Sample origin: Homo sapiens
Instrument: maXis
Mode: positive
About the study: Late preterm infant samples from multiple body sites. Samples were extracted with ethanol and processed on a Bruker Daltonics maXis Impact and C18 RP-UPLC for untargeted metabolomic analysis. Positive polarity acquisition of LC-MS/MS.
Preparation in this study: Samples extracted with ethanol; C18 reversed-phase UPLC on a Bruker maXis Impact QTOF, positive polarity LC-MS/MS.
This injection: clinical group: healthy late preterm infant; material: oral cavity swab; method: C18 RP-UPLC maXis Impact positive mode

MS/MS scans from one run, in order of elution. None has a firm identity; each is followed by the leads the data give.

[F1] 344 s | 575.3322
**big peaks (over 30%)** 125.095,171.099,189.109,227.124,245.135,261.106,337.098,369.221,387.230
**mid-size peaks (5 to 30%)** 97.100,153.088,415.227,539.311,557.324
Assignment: Precursor loses H2O to 557.324, 2 H2O to 539.311. Small ions: 97.100 C7H13+.

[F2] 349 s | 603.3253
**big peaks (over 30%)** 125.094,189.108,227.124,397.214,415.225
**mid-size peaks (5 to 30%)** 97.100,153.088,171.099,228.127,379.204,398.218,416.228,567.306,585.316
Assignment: Precursor loses H2O to 585.316, 2 H2O to 567.306. Small ions: 97.100 C7H13+.

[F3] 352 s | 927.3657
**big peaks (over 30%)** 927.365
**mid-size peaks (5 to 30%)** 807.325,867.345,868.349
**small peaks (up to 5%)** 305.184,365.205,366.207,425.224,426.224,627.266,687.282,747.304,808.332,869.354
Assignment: Precursor loses C2H4O2 to 867.345, C6H12O6 to 747.304.

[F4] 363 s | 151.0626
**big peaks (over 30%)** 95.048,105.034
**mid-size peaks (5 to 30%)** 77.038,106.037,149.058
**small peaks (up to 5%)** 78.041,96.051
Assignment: The ion is C6H7N4O+. A better scan would help confirm this. Much of the strong signal is not assigned to this ion.

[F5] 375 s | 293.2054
**big peaks (over 30%)** 95.048,151.109 [C8H16NaO+],293.206 [C16H30NaO3+ (precursor)]
**mid-size peaks (5 to 30%)** 81.067,93.069 [C7H9+],105.032,119.084,121.060,149.131,163.111 [C9H16NaO+],165.124 [C9H18NaO+],179.001,197.008,215.020
Assignment: Tentative composition C16H30NaO3+. A better scan would help confirm this. Confidence 0.65.

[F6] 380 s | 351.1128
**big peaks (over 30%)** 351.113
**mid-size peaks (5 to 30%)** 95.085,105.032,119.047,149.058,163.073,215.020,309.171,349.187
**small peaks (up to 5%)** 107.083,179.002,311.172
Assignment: Tentative formulas, best first: C15H19N4O4S+ 0.19.

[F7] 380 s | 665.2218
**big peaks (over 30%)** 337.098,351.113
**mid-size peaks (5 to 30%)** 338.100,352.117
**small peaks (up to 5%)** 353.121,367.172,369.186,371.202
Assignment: Tentative formulas, best first: C35H37O13+ 0.19.

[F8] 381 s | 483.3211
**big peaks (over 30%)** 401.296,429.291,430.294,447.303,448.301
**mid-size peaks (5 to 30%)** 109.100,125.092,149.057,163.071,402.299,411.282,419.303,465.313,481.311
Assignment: Precursor loses H2O to 465.313, 2 H2O to 447.303, 3 H2O to 429.291, CH2O2 + H2O to 419.303. Tentative formulas, best first: C29H43N2O4+ 0.68; C22H48N2O7P+ 0.25. If right, neutral C29H42N2O4, [M+H]+. If C29H43N2O4+: fragments: 465.313 C29H41N2O3+, 447.303 C29H39N2O2+, 429.291 C29H37N2O+, 419.303 C28H39N2O+, 411.282 C29H35N2+, 401.296 C28H37N2+, 163.071 C5H11N2O4+, 149.057 C4H9N2O4+, 109.100 C8H13+.

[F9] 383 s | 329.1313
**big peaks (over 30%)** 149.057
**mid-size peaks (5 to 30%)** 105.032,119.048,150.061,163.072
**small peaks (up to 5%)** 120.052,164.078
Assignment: Tentative formulas, best first: C12H22N2NaO7+ 0.11.

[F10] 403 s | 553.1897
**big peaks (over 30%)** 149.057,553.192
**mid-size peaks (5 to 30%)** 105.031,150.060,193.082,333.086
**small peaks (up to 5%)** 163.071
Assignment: Tentative formulas, best first: C25H34ClN4O6S+ 0.08.

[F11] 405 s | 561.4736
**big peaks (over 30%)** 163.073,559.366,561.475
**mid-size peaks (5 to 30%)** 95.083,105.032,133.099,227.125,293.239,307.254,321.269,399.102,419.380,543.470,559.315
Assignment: Unknown.

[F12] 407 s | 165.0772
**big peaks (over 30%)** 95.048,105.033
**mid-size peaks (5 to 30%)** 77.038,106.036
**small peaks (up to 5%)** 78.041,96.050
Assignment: Tentative formulas, best first: C7H9N4O+ 0.86.

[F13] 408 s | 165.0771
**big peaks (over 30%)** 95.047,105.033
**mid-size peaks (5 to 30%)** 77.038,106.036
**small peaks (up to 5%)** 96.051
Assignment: Tentative formulas, best first: C7H9N4O+ 0.82.

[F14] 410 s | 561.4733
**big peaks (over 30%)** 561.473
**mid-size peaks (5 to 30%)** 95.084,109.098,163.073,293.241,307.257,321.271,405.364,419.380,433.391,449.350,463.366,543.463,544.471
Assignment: Precursor loses H2O to 543.463.

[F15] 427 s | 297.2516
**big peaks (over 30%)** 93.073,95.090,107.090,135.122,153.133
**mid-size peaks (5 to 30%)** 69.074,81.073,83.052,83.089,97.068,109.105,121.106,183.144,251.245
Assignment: Precursor loses CH2O2 to 251.245.

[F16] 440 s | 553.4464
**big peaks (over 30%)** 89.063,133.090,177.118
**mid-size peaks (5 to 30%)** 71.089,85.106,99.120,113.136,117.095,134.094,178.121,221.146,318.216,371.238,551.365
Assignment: Tentative composition C28H61N2O8+. Another ion of the same compound would help confirm this. Much of the strong signal is not assigned to this ion.

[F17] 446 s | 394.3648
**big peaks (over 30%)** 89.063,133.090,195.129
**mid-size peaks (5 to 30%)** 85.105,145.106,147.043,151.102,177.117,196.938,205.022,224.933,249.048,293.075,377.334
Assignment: Precursor loses NH3 to 377.334.

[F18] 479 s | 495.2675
**big peaks (over 30%)** 383.138 [C22H24O4P+],439.204 [C26H32O4P+],495.268 [C30H40O4P+ (precursor)]
**mid-size peaks (5 to 30%)** 89.063,133.090,177.118,283.181,384.142,440.208,493.340
**small peaks (up to 5%)** 159.122,261.114,327.078 [C18H16O4P+],477.345
Assignment: Tentatively tris(4-tert-butylphenyl) phosphate, CC(C)(C)c1ccc(OP(=O)(Oc2ccc(C(C)(C)C)cc2)Oc2ccc(C(C)(C)C)cc2)cc1 (C30H39O4P, [M+H]+). Confidence 0.63.
Ranked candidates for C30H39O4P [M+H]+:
tris(4-tert-butylphenyl) phosphate, CC(C)(C)c1ccc(OP(=O)(Oc2ccc(C(C)(C)C)cc2)Oc2ccc(C(C)(C)C)cc2)cc1 0.63
Tris(tert-butylphenyl) phosphate, CC(C)(C)c1ccccc1OP(=O)(Oc1ccccc1C(C)(C)C)Oc1ccccc1C(C)(C)C 0.04
tris(3-tert-butylphenyl) phosphate, CC(C)(C)c1cccc(OP(=O)(Oc2cccc(C(C)(C)C)c2)Oc2cccc(C(C)(C)C)c2)c1 0.03
something else 0.30

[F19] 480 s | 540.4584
**big peaks (over 30%)** 89.063,133.090,327.209
**mid-size peaks (5 to 30%)** 134.091,139.116,177.117,195.128,197.231,239.157,283.175,328.214,329.315,359.213,524.432 [C31H58NO5+]
Assignment: Tentative composition C32H62NO5+. A better scan would help confirm this. Confidence 0.68.

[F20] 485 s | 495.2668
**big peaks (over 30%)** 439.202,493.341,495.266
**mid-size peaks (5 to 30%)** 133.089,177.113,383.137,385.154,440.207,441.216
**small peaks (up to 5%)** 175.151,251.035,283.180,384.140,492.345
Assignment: Tentative composition C30H40O4P+. A better scan would help confirm this.

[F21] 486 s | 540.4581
**big peaks (over 30%)** 89.063,133.089,177.116
**mid-size peaks (5 to 30%)** 71.088,85.105,90.065,115.078,127.152,197.230,221.143,285.283,327.209,523.431 [C32H59O5+],524.427 [C31H58NO5+]
Assignment: Tentative composition C32H62NO5+. A better scan would help confirm this. Confidence 0.68.

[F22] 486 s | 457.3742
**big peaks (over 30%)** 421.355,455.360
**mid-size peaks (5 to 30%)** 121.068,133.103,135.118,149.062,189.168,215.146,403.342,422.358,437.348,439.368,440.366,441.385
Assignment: Precursor loses 2 H2O to 421.355. Small ions: 135.118 C10H15+.

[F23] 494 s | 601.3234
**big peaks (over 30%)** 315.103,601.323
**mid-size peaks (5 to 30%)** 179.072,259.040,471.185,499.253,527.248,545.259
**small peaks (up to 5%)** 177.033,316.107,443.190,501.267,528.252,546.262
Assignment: Precursor loses C4H8 to 545.259. Tentative formulas, best first: C30H49O12+ 0.18.

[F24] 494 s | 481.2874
**big peaks (over 30%)** 481.287 [C32H37N2O2+ (precursor)]
**mid-size peaks (5 to 30%)** 425.224 [C28H29N2O2+],479.353
**small peaks (up to 5%)** 89.061,479.297
Assignment: Tentative composition C32H37N2O2+. A better scan would help confirm this. Confidence 0.71.
Ranked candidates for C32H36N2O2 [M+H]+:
4-[4-(4-butoxyanilino)phenyl]-N-(4-butoxyphenyl)aniline, CCCCOc1ccc(Nc2ccc(-c3ccc(Nc4ccc(OCCCC)cc4)cc3)cc2)cc1 0.06
CCCCn1c2cc3c(=O)c4c(C)cc(C)cc4n(CCCC)c3cc2c(=O)c2c(C)cc(C)cc21 0.05
2,5,9-tributyl-12H-quinolino[2,3-b]acridine-7,14-dione, CCCCc1ccc2[nH]c3cc4c(=O)c5cc(CCCC)ccc5n(CCCC)c4cc3c(=O)c2c1 0.03
something else 0.86

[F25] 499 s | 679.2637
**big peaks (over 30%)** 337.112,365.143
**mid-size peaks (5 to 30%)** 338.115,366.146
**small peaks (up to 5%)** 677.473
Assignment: Tentative formulas, best first: C33H43O15+ 0.17.

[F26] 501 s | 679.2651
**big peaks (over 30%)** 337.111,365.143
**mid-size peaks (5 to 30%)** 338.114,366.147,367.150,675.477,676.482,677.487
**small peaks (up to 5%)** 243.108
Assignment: Tentative formulas, best first: C33H43O15+ 0.08.

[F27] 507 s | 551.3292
**big peaks (over 30%)** 551.328 [C33H44FN2O4+ (precursor)]
**mid-size peaks (5 to 30%)** 449.260,451.275,477.255 [C29H34FN2O3+],495.262 [C29H36FN2O4+]
**small peaks (up to 5%)** 89.060,133.088,393.193,421.189 [C25H26FN2O3+],450.265,478.261,493.251 [C29H34FN2O4+],549.312,549.384
Assignment: C33H44FN2O4+; most likely C33H43FN2O4 as [M+H]+. No structure assigned. A better scan would help confirm this. Confidence 0.71.
Ranked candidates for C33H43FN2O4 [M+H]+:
Cc1nc2c(cc(C3CCC(C)(C)CC3)n2C)c(-c2cc(F)c3c(c2C)CCCO3)c1C(OC(C)(C)C)C(=O)O 0.27
something else 0.73

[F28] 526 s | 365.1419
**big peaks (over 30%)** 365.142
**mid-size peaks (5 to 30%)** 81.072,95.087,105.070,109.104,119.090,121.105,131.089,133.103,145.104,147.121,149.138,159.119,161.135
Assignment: Small ions: 149.138 C5H17N4O+, 95.087 C7H11+, 81.072 C6H9+.

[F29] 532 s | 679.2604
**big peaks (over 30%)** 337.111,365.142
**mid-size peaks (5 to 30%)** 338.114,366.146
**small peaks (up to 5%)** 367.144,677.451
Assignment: Tentative formulas, best first: C33H43O15+ 0.42.
